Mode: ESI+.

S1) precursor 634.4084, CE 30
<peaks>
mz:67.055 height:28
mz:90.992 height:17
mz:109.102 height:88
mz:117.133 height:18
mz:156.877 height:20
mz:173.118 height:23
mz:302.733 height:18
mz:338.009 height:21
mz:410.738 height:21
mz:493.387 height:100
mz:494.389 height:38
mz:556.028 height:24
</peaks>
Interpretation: Composition C32H61NO9P+; not identified further. This scan alone may not settle the call. Retention 1068 s.

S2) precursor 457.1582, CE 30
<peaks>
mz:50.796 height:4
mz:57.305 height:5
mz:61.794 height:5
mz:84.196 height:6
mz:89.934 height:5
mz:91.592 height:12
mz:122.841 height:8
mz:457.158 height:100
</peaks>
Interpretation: Composition C21H26N2NaO8+; not identified further. This ion alone may not settle the call. Retention 1084 s.

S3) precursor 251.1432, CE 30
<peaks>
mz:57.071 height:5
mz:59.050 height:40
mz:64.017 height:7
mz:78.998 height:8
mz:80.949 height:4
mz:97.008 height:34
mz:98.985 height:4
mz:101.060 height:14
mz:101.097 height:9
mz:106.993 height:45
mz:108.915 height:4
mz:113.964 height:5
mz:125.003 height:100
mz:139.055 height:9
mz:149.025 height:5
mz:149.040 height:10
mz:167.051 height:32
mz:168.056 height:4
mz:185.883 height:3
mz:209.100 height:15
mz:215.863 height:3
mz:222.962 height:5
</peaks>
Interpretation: No formula scored well. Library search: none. The spectrum may be mixed. Retention 1097 s.

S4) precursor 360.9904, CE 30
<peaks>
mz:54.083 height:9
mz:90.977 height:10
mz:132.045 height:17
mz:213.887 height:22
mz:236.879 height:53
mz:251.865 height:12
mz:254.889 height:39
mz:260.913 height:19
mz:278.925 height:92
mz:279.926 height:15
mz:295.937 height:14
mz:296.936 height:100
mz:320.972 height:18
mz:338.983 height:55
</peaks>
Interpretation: Reads as inorganic or metal-containing ion. Retention 1124 s.

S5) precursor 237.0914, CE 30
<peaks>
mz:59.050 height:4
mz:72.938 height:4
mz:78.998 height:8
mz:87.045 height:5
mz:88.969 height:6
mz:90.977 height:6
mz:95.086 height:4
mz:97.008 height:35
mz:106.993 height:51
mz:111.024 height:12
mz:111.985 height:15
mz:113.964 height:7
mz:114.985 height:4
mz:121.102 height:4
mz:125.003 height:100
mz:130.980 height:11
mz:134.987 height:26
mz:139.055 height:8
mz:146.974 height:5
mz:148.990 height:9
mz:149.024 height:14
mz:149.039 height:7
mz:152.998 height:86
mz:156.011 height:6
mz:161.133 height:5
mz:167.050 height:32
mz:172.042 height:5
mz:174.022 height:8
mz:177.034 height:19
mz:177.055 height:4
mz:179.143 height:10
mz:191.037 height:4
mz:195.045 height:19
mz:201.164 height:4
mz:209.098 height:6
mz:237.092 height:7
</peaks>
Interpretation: No formula scored well. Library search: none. The spectrum may be mixed. Retention 1160 s.

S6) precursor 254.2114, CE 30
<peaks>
mz:69.071 height:24 ion:C5H9+
mz:81.071 height:69 ion:C6H9+
mz:83.087 height:28 ion:C6H11+
mz:93.070 height:37 ion:C7H9+
mz:95.086 height:95 ion:C7H11+
mz:107.086 height:31 ion:C8H11+
mz:109.102 height:50 ion:C8H13+
mz:121.101 height:61 ion:C9H13+
mz:135.117 height:39 ion:C10H15+
mz:152.947 height:37
mz:159.117 height:33 ion:C12H15+ loss of C3H13NO2
mz:196.216 height:28
mz:197.117 height:30
mz:201.164 height:52 ion:C15H21+ loss of 2 H2O + NH3
mz:220.178 height:27
mz:238.217 height:100
</peaks>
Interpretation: Composition C15H28NO2+; not identified further. Retention 1165 s.

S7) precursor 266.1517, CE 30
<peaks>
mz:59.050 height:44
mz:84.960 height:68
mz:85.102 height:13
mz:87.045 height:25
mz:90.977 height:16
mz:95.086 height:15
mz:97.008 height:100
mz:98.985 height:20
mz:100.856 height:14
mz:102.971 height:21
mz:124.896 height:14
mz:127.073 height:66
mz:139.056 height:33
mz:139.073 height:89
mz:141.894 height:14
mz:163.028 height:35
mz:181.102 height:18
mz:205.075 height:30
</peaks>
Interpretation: Composition C13H25KNO2+; not identified further. This ion alone may not settle the call. Much of the strong signal is not assigned to this ion. Retention 1176 s.

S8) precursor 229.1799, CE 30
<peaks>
mz:55.055 height:9 ion:C4H7+
mz:67.055 height:28 ion:C5H7+
mz:69.071 height:18 ion:C5H9+
mz:81.071 height:43 ion:C6H9+
mz:82.074 height:6
mz:83.086 height:48 ion:C6H11+
mz:84.090 height:6
mz:85.066 height:6 ion:C5H9O+
mz:93.071 height:9 ion:C7H9+
mz:95.086 height:100 ion:C7H11+
mz:96.090 height:16
mz:97.065 height:8 ion:C6H9O+
mz:97.102 height:28 ion:C7H13+
mz:98.105 height:7
mz:105.071 height:5 ion:C8H9+
mz:107.086 height:7 ion:C8H11+
mz:109.102 height:67 ion:C8H13+
mz:110.105 height:17
mz:111.081 height:13 ion:C7H11O+
mz:111.118 height:6 ion:C8H15+
mz:119.086 height:13 ion:C9H11+
mz:121.102 height:6 ion:C9H13+
mz:123.081 height:5 ion:C8H11O+
mz:123.118 height:11 ion:C9H15+
mz:133.102 height:17 ion:C10H13+ loss of C3H12O3
mz:134.105 height:5
mz:135.117 height:5 ion:C10H15+ loss of C3H10O3
mz:137.096 height:8
mz:147.117 height:10 ion:C11H15+ loss of C2H10O3
mz:149.133 height:6 ion:C11H17+ loss of C2H8O3
mz:151.148 height:11 ion:C11H19+ loss of C2H6O3
mz:175.149 height:55 ion:C13H19+ loss of 3 H2O
mz:176.152 height:21
mz:193.159 height:21 ion:C13H21O+ loss of 2 H2O
mz:194.163 height:9
mz:211.170 height:7 ion:C13H23O2+ loss of H2O
</peaks>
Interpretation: Ion C13H25O3+, likely [M+H]+ of C13H24O3; structure open. The spectrum may be mixed. Retention 1178 s.
Structure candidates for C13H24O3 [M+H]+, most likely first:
15% 12-keto tridecanoic acid, CC(=O)CCCCCCCCCCC(=O)O
85% something else

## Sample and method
Source given for the study: Reticulitermes speratus
MS platform: Q Exactive
Sample: organism: Reticulitermes speratus; sex: female; tissue: Secondary queen midgut content; isolate: SQMC_MT552
Repository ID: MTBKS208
